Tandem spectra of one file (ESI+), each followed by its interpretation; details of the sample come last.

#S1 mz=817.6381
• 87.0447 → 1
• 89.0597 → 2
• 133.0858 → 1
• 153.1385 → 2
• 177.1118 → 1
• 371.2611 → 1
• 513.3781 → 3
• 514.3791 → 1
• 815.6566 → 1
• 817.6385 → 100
Small ions: 153.1385 C9H17N2+, 89.0597 C4H9O2+, 87.0447 C4H7O2+. Possible markers: 89.0597 (polyethylene glycol unit). RT = 37.4 min

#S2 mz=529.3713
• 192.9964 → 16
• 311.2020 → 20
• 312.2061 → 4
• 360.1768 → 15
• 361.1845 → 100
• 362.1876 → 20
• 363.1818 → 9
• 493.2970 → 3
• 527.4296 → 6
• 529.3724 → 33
C28H58NaO3S2+; most likely C28H58O3S2 as [M+Na]+. No structure assigned. Confidence 0.81. RT = 37.1 min.
Chance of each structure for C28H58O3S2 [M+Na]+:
CCCCCCCCCCCCS(=O)CCOCCS(=O)CCCCCCCCCCCC (in silico), p=0.21
not listed, p=0.79

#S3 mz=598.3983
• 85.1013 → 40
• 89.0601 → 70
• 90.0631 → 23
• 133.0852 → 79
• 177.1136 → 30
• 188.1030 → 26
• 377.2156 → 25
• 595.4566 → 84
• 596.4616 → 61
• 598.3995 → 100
Small ions: 89.0601 C4H9O2+, 85.1013 C6H13+. Possible markers: 89.0601 (polyethylene glycol unit). RT = 36.8 min

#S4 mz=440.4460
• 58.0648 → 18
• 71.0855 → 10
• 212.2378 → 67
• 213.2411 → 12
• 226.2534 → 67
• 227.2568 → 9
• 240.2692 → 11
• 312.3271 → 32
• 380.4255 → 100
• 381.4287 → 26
Losses from the precursor: C2H4O2 to 380.4255. C28H58NO2+; most likely C28H57NO2 as [M+H]+. No structure assigned. Confidence 0.89. RT = 37.2 min

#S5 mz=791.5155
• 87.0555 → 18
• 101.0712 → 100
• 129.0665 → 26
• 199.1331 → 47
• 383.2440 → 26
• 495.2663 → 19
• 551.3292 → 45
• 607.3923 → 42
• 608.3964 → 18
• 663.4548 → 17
Small ions: 129.0665 C5H9N2O2+, 101.0712 C4H9N2O+, 87.0555 C3H7N2O+. RT = 36.8 min

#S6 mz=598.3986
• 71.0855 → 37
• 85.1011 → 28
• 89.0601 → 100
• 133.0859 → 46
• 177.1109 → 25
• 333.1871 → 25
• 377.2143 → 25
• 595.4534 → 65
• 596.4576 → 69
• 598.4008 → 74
Small ions: 89.0601 C4H9O2+, 85.1011 C6H13+, 71.0855 C5H11+. Possible markers: 89.0601 (polyethylene glycol unit). RT = 36.8 min

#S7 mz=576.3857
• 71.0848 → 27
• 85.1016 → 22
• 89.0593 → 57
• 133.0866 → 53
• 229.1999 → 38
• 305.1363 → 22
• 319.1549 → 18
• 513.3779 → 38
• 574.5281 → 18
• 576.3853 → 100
Small ions: 133.0866 C6H13O3+, 89.0593 C4H9O2+, 85.1016 C6H13+. Possible markers: 133.0866 (polyethylene glycol unit), 89.0593 (polyethylene glycol unit). Formula candidates: C28H54N3O9+ 0.11. RT = 36.8 min

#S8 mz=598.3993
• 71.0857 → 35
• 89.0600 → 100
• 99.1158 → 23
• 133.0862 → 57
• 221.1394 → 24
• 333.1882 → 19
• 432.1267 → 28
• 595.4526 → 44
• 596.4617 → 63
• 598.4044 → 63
Small ions: 133.0862 C6H13O3+, 89.0600 C4H9O2+, 71.0857 C5H11+. Possible markers: 133.0862 (polyethylene glycol unit), 89.0600 (polyethylene glycol unit). RT = 36.7 min

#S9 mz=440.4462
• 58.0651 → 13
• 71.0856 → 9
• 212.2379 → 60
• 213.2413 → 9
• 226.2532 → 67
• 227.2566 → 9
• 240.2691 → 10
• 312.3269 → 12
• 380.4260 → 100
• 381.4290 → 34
Losses from the precursor: C2H4O2 to 380.4260. C28H58NO2+; most likely C28H57NO2 as [M+H]+. No structure assigned. Confidence 0.90. RT = 37.3 min

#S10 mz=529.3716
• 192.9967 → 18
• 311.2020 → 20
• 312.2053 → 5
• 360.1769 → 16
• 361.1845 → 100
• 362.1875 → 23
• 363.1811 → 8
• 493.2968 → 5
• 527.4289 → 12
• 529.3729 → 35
C28H58NaO3S2+; most likely C28H58O3S2 as [M+Na]+. No structure assigned. Confidence 0.81. RT = 37.2 min.
Chance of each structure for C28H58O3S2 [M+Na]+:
CCCCCCCCCCCCS(=O)CCOCCS(=O)CCCCCCCCCCCC (in silico), p=0.21
not listed, p=0.79

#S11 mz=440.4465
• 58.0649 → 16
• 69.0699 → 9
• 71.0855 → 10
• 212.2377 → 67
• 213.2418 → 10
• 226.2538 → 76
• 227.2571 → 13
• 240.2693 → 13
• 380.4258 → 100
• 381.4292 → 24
Losses from the precursor: C2H4O2 to 380.4258. C28H58NO2+; most likely C28H57NO2 as [M+H]+. No structure assigned. Confidence 0.90. RT = 37.3 min

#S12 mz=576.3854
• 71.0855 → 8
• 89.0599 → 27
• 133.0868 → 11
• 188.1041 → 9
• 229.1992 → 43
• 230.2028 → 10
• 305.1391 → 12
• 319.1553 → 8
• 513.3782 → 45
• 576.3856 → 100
Small ions: 133.0868 C6H13O3+, 89.0599 C4H9O2+, 71.0855 C5H11+. Possible markers: 133.0868 (polyethylene glycol unit), 89.0599 (polyethylene glycol unit). RT = 36.9 min

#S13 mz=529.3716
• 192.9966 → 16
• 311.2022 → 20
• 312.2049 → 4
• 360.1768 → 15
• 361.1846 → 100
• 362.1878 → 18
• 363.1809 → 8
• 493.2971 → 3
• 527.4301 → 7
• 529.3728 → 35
C28H58NaO3S2+; most likely C28H58O3S2 as [M+Na]+. No structure assigned. Confidence 0.81. RT = 37.2 min.
Chance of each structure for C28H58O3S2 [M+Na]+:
CCCCCCCCCCCCS(=O)CCOCCS(=O)CCCCCCCCCCCC (in silico), p=0.21
not listed, p=0.79

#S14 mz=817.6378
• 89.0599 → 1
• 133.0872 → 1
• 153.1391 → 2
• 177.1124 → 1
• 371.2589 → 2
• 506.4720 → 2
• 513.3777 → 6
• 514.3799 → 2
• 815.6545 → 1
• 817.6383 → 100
Small ions: 153.1391 C9H17N2+, 89.0599 C4H9O2+. Possible markers: 89.0599 (polyethylene glycol unit). RT = 37.3 min

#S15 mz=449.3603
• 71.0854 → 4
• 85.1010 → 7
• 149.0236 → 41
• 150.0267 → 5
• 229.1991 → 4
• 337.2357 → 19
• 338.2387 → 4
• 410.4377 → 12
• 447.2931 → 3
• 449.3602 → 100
C26H50NaO4+; most likely C26H50O4 as [M+Na]+. No structure assigned. RT = 37.4 min

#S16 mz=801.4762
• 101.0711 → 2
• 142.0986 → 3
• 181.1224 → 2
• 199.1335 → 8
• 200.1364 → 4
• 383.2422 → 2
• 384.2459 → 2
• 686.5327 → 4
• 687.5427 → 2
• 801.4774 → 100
[M+Na]+ of C43H70O12; a weak lead is CCC1CC2CCC(O2)C(C)C(=O)OC(C)CC2CCC(O2)C(C)C(=O)OC(C(C)C)CC2CCC(O2)C(C)C(=O)OC(C)CC2CCC(O2)C(C)C(=O)O1 or something close to it. Likely class: Macrolides and analogues. Another ion of the same compound would help confirm this. Confidence 0.52. RT = 36.7 min

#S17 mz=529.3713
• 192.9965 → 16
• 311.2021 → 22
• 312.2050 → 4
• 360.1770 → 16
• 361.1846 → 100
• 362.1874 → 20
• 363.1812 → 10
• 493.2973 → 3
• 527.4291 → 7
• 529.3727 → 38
C28H58NaO3S2+; most likely C28H58O3S2 as [M+Na]+. No structure assigned. Confidence 0.81. RT = 37.1 min.
Chance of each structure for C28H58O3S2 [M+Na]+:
CCCCCCCCCCCCS(=O)CCOCCS(=O)CCCCCCCCCCCC (in silico), p=0.21
not listed, p=0.79

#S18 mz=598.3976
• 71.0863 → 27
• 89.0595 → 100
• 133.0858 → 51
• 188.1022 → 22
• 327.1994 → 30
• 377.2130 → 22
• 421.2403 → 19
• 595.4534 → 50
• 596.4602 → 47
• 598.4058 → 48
Small ions: 89.0595 C4H9O2+, 71.0863 C5H11+. Possible markers: 89.0595 (polyethylene glycol unit). RT = 36.8 min

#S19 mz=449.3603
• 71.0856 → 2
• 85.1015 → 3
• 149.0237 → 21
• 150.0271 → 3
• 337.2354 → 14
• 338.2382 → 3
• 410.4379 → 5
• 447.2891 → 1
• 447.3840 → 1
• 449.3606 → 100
C26H50NaO4+; most likely C26H50O4 as [M+Na]+. No structure assigned. RT = 37.4 min

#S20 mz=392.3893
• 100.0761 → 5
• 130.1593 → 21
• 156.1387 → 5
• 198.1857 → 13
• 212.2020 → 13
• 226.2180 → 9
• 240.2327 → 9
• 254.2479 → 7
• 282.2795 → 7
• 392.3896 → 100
[M+H]+ of C26H49NO; a weak lead is N-octyloctadeca-9,12-dienamide, CCCCCC=CCC=CCCCCCCCC(=O)NCCCCCCCC or something close to it. Likely class: Fatty Acyls. Confidence 0.51. RT = 37.0 min.
Chance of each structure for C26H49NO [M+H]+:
N-octyloctadeca-9,12-dienamide, CCCCCC=CCC=CCCCCCCCC(=O)NCCCCCCCC, p=0.22
N,N-dibutyloctadeca-9,12-dienamide, CCCCCC=CCC=CCCCCCCCC(=O)N(CCCC)CCCC, p=0.20
not listed, p=0.58

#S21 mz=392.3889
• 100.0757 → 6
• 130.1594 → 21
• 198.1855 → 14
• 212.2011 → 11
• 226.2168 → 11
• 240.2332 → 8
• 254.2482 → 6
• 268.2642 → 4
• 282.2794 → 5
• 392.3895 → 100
[M+H]+ of C26H49NO; a weak lead is N-octyloctadeca-9,12-dienamide, CCCCCC=CCC=CCCCCCCCC(=O)NCCCCCCCC or something close to it. Confidence 0.51. RT = 37.0 min.
Chance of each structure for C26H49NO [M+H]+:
N-octyloctadeca-9,12-dienamide, CCCCCC=CCC=CCCCCCCCC(=O)NCCCCCCCC, p=0.22
N,N-dibutyloctadeca-9,12-dienamide, CCCCCC=CCC=CCCCCCCCC(=O)N(CCCC)CCCC, p=0.20
not listed, p=0.58

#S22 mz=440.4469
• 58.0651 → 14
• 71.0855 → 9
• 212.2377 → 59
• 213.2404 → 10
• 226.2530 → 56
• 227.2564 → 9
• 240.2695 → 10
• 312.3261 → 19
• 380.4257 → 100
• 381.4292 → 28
Losses from the precursor: C2H4O2 to 380.4257. C28H58NO2+; most likely C28H57NO2 as [M+H]+. No structure assigned. Confidence 0.90. RT = 37.2 min

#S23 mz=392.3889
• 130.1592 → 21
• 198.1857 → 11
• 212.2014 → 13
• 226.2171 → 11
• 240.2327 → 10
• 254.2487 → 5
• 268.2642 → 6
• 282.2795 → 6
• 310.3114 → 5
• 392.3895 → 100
[M+H]+ of C26H49NO; a weak lead is N-octyloctadeca-9,12-dienamide, CCCCCC=CCC=CCCCCCCCC(=O)NCCCCCCCC or something close to it. Confidence 0.51. RT = 37.0 min.
Chance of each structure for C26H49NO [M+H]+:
N-octyloctadeca-9,12-dienamide, CCCCCC=CCC=CCCCCCCCC(=O)NCCCCCCCC, p=0.22
N,N-dibutyloctadeca-9,12-dienamide, CCCCCC=CCC=CCCCCCCCC(=O)N(CCCC)CCCC, p=0.20
not listed, p=0.58

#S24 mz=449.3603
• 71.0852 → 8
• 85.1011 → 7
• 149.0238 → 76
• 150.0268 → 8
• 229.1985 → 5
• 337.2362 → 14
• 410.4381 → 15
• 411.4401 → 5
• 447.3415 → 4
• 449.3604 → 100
C26H50NaO4+; most likely C26H50O4 as [M+Na]+. No structure assigned. RT = 37.3 min

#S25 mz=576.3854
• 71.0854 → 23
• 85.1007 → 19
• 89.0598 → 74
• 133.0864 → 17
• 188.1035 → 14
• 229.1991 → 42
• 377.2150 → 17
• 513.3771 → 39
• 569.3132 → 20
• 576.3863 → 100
Small ions: 89.0598 C4H9O2+, 85.1007 C6H13+, 71.0854 C5H11+. Possible markers: 89.0598 (polyethylene glycol unit). RT = 36.8 min

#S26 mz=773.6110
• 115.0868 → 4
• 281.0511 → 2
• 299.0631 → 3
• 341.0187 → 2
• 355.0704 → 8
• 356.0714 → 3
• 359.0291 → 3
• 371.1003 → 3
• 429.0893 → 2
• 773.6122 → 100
Small ions: 115.0868 C5H11N2O+. RT = 37.4 min

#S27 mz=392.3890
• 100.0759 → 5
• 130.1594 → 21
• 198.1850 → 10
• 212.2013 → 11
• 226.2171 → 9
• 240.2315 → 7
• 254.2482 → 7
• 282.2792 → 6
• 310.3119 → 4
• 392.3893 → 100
[M+H]+ of C26H49NO; a weak lead is N-octyloctadeca-9,12-dienamide, CCCCCC=CCC=CCCCCCCCC(=O)NCCCCCCCC or something close to it. Confidence 0.51. RT = 37.0 min.
Chance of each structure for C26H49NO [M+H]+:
N-octyloctadeca-9,12-dienamide, CCCCCC=CCC=CCCCCCCCC(=O)NCCCCCCCC, p=0.22
N,N-dibutyloctadeca-9,12-dienamide, CCCCCC=CCC=CCCCCCCCC(=O)N(CCCC)CCCC, p=0.20
not listed, p=0.58

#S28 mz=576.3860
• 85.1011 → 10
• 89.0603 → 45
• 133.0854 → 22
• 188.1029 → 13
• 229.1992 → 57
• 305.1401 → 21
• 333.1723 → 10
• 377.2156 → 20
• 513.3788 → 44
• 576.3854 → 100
Small ions: 89.0603 C4H9O2+, 85.1011 C6H13+. Possible markers: 89.0603 (polyethylene glycol unit). RT = 36.9 min

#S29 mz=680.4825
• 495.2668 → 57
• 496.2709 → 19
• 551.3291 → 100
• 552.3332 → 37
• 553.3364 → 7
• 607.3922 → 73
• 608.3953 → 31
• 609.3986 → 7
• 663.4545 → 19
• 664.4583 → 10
[M+NH4]+ of C42H63O4P, probably Tris(2,4-di-tert-butylphenyl)phosphate, CC(C)(C)c1ccc(OP(=O)(Oc2ccc(C(C)(C)C)cc2C(C)(C)C)Oc2ccc(C(C)(C)C)cc2C(C)(C)C)c(C(C)(C)C)c1. Confidence 0.80. RT = 36.7 min.
Chance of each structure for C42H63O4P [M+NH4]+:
Tris(2,4-di-tert-butylphenyl)phosphate, CC(C)(C)c1ccc(OP(=O)(Oc2ccc(C(C)(C)C)cc2C(C)(C)C)Oc2ccc(C(C)(C)C)cc2C(C)(C)C)c(C(C)(C)C)c1, p=0.80
not listed, p=0.20

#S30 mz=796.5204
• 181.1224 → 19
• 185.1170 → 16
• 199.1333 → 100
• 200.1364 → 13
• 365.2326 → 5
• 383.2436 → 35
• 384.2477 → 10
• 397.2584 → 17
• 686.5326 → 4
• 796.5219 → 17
[M+NH4]+ of C43H70O12; a weak lead is CCC1CC2CCC(O2)C(C)C(=O)OC(C)CC2CCC(O2)C(C)C(=O)OC(C(C)C)CC2CCC(O2)C(C)C(=O)OC(C)CC2CCC(O2)C(C)C(=O)O1 or something close to it. Likely class: Macrolides and analogues. Confidence 0.52. RT = 36.7 min.
Chance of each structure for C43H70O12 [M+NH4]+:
Trinactin, CCC1CC2CCC(O2)C(C)C(=O)OC(CC)CC2CCC(O2)C(C)C(=O)OC(CC)CC2CCC(O2)C(C)C(=O)OC(C)CC2CCC(O2)C(C)C(=O)O1, p=0.30
CCC1CC2CCC(O2)C(C)C(=O)OC(C)CC2CCC(O2)C(C)C(=O)OC(C(C)C)CC2CCC(O2)C(C)C(=O)OC(C)CC2CCC(O2)C(C)C(=O)O1, p=0.30
not listed, p=0.40

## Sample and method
Instrument: maXis
Preparation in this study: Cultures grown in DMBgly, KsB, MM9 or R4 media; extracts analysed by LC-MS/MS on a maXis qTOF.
Run type: medium control
Medium: KsB
Dataset: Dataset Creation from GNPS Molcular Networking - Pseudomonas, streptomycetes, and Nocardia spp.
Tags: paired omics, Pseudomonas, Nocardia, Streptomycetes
